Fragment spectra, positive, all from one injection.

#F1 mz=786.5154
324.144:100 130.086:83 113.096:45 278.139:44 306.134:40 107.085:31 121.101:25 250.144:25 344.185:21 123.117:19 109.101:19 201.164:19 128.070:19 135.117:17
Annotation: By mass alone: 135.117 C10H15+, 130.086 C6H12NO2+, 128.070 C6H10NO2+, 123.117 C9H15+, 121.101 C9H13+, 113.096 C7H13O+, 109.101 C8H13+, 107.085 C8H11+. No confident formula. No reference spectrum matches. tR 6.9 min.

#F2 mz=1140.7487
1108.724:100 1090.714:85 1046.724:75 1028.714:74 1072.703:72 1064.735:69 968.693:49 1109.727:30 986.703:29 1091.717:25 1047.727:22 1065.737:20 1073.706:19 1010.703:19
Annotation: [M+H]+ of C60H105N3O17; a weak lead is CN=C(N)NCCCC=CCCCC(C)CC(C)C1OC(=O)C(C)C(O)C=CC(C)C(O)CC(O)C(C)C(O)CCC(C)C(O)CC2(OC)CC(O)CC(CC(OC(=O)CC(=O)O)CC(O)CC(O)C(C)C(O)C=CC=CC1C)O2 or something close to it. Estimated probability 0.52. tR 6.7 min.
Ranked candidates for C60H105N3O17 [M+H]+: CN=C(N)NCCCC=CCCCC(C)CC(C)C1OC(=O)C(C)C(O)C=CC(C)C(O)CC(O)C(C)C(O)CCC(C)C(O)CC2(OC)CC(O)CC(CC(OC(=O)CC(=O)O)CC(O)CC(O)C(C)C(O)C=CC=CC1C)O2, p=0.10 | something else, p=0.90
Annotated peaks: m/z 1108.724 C59H102N3O16+ loss of CH4O | m/z 1090.714 C59H100N3O15+ loss of CH6O2 | m/z 1072.703 C59H98N3O14+ loss of CH8O3 | m/z 1064.735 C58H102N3O14+ loss of C2H4O3 | m/z 1046.724 C58H100N3O13+ loss of C2H6O4 | m/z 1028.714 C58H98N3O12+ loss of C2H8O5 | m/z 1010.703 C58H96N3O11+ loss of C2H10O6 | m/z 986.703 C56H96N3O11+ loss of C4H10O6

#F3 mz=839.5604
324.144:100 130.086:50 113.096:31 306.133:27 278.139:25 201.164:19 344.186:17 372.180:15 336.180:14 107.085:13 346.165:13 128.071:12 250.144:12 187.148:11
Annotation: By mass alone: 130.086 C6H12NO2+, 128.071 C6H10NO2+, 113.096 C7H13O+, 107.085 C8H11+. No confident formula. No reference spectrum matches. tR 6.7 min.

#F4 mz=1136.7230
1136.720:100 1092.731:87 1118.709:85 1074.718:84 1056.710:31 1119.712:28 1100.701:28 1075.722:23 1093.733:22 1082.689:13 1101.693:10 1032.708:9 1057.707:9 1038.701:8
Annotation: Mass differences fit 2 H2O to 1100.701, 3 H2O to 1082.689. No confident formula. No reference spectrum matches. tR 7.0 min.

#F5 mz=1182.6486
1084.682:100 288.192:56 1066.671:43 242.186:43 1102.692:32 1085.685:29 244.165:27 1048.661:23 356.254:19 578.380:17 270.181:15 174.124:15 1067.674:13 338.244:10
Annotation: Mass differences fit SO3 to 1102.692. By mass alone: 174.124 C7H16N3O2+. No confident formula. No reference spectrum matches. tR 6.8 min.

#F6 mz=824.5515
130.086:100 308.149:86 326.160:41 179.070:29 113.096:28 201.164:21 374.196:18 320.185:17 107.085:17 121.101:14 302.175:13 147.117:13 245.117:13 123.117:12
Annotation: By mass alone: 147.117 C11H15+, 130.086 C6H12NO2+, 123.117 C9H15+, 121.101 C9H13+, 113.096 C7H13O+, 107.085 C8H11+. No confident formula. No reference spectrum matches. tR 7.0 min.

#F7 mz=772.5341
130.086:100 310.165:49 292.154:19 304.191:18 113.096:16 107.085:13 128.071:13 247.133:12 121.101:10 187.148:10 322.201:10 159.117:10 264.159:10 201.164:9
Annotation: By mass alone: 159.117 C12H15+, 130.086 C6H12NO2+, 128.071 C6H10NO2+, 121.101 C9H13+, 113.096 C7H13O+, 107.085 C8H11+. No confident formula. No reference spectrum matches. tR 6.9 min.

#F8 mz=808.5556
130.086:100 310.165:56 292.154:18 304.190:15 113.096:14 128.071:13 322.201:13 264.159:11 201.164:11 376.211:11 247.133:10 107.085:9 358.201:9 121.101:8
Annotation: By mass alone: 130.086 C6H12NO2+, 128.071 C6H10NO2+, 121.101 C9H13+, 113.096 C7H13O+, 107.085 C8H11+. No confident formula. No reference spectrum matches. tR 6.8 min.

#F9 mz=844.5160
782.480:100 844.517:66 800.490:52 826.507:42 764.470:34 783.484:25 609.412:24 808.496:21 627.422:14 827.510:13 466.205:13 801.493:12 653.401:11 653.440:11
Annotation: Ion formula probably C45H75NNaO12+. Estimated probability 0.54. tR 6.9 min.
Annotated peaks: m/z 844.517 C45H75NNaO12+ precursor | m/z 826.507 C45H73NNaO11+ loss of H2O | m/z 800.490 C43H71NNaO11+ loss of C2H4O | m/z 782.480 C43H69NNaO10+ loss of C2H6O2 | m/z 653.401 C37H58NaO8+ loss of C8H17NO4 | m/z 627.422 C36H60NaO7+ | m/z 609.412 C36H58NaO6+ | m/z 466.205 C21H33NNaO9+

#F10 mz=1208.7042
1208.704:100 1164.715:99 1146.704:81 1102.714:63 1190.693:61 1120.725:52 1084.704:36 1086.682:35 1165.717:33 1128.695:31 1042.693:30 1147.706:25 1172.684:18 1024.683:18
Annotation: Mass differences fit H2O to 1190.693, 2 H2O to 1172.684, CO2 to 1164.715. No confident formula. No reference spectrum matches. tR 6.9 min.

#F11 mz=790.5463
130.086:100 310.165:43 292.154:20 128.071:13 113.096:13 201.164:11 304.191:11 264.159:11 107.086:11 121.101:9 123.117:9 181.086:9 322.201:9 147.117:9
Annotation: By mass alone: 147.117 C11H15+, 130.086 C6H12NO2+, 128.071 C6H10NO2+, 123.117 C9H15+, 121.101 C9H13+, 113.096 C7H13O+, 107.086 C8H11+. No confident formula. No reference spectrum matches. tR 6.9 min.

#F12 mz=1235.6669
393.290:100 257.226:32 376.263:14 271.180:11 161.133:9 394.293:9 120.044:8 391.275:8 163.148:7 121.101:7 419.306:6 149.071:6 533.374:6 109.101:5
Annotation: By mass alone: 163.148 C12H19+, 161.133 C12H17+, 121.101 C9H13+, 109.101 C8H13+. No confident formula. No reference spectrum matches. tR 7.0 min.

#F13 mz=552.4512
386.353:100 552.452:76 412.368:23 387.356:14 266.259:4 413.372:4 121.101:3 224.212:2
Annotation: Ranked ion formulas (unconfirmed): C35H58N3O2+, score 0.13. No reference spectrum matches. tR 6.7 min.

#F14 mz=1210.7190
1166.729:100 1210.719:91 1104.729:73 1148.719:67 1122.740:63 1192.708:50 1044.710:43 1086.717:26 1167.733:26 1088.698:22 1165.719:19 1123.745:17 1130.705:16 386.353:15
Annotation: Ion formula probably C62H104N3O20+. This ion alone may not settle the call. Estimated probability 0.83. tR 6.9 min.
Annotated peaks: m/z 1210.719 C62H104N3O20+ precursor | m/z 1192.708 C62H102N3O19+ loss of H2O | m/z 1166.729 C61H104N3O18+ loss of CO2 | m/z 1148.719 C61H102N3O17+ loss of CH2O3 | m/z 1130.705 C58H102N2O19+• | m/z 1122.740 C60H104N3O16+ loss of C2O4 | m/z 1104.729 C60H102N3O15+ loss of C2H2O5 | m/z 1088.698 C59H98N3O15+ loss of C3H6O5 | m/z 1086.717 C60H100N3O14+ loss of C2H4O6 | m/z 1044.710 C58H98N3O13+ loss of C4H6O7 | m/z 386.353 C25H44N3+

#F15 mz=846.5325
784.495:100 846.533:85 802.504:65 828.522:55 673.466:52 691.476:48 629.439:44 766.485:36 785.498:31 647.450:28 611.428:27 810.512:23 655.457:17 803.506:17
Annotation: Mass differences fit H2O to 828.522, 2 H2O to 810.512. No confident formula. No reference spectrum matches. tR 6.9 min.

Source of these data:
Species: Streptomyces sp.
Acquired on: Q Exactive
Study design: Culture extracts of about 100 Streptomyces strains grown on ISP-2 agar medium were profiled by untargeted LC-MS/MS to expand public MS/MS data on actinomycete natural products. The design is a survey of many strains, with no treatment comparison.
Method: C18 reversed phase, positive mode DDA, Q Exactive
Medium: ISP-2 agar
Time: 14 days
Extract: methanol
Material: culture extract
Dataset: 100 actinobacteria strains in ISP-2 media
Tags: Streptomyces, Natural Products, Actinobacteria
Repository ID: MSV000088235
